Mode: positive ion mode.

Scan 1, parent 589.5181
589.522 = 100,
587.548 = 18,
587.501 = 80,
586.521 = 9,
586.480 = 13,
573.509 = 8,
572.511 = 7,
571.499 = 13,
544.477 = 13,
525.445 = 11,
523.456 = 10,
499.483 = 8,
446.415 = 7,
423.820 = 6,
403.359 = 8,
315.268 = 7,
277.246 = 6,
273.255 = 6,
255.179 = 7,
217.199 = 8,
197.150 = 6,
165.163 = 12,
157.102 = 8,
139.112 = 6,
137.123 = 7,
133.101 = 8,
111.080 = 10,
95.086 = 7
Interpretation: Best ion formula, uncertain: C38H69O4+. This scan alone may not settle the call. It comes off at 852 s.

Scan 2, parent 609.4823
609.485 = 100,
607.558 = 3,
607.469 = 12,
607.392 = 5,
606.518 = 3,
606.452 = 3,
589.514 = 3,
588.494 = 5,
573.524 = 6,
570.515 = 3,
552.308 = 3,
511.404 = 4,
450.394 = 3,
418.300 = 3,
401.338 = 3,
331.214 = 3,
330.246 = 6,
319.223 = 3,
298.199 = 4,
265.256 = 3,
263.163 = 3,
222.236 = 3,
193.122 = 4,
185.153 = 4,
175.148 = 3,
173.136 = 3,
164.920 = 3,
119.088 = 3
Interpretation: Best ion formula, uncertain: C38H66NaO4+. This ion alone may not settle the call. It comes off at 835 s.

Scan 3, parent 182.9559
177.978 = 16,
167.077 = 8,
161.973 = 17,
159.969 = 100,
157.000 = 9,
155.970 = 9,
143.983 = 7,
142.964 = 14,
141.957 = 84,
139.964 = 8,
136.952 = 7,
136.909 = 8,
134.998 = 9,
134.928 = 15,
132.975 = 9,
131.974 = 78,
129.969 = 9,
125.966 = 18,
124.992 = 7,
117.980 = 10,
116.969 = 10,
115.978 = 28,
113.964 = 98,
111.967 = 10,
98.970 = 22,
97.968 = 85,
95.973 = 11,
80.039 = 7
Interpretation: Likely inorganic or metal-containing ion. (p = 0.80). It comes off at 900 s.

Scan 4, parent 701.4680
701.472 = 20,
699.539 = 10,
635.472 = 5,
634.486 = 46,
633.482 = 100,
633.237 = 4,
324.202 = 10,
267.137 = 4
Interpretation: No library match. Candidate ion formulas, none certain: C38H71O7P2+ (score 0.11, explains 70%). It comes off at 872 s.

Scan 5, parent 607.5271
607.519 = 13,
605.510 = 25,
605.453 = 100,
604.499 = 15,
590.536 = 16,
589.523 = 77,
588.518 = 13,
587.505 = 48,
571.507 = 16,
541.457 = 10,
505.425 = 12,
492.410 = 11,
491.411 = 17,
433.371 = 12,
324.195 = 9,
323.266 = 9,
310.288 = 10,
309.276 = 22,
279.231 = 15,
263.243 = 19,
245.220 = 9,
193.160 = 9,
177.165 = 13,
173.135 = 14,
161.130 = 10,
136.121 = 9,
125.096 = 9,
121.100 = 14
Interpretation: Best ion formula, uncertain: C38H71O5+. This scan alone may not settle the call. It comes off at 785 s.

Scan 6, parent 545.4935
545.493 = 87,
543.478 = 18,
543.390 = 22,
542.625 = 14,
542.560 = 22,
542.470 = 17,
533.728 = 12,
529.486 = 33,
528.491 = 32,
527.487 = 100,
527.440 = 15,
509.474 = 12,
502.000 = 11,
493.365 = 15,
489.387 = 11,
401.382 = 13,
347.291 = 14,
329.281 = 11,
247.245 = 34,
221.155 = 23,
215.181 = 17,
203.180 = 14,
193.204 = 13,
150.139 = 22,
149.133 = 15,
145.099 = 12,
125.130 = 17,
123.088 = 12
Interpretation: Best ion formula, uncertain: C36H65O3+. It comes off at 838 s.

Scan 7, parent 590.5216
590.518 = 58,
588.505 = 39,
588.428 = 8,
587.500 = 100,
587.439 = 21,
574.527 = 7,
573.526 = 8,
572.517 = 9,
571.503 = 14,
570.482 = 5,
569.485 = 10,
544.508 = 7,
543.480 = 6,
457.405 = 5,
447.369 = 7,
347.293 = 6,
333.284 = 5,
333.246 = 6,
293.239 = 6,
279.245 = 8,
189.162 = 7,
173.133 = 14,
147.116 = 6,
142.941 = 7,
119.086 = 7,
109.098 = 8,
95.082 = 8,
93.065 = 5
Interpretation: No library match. No confident formula. By mass alone: 173.133 C13H17+, 119.086 C9H11+. It comes off at 795 s.

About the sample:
Source: Mus musculus
Acquired on: maXis
Preparation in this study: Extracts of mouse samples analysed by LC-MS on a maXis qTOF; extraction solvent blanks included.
Run details: genotype: Cd8a knockout; model: MUP-uPA
Dataset: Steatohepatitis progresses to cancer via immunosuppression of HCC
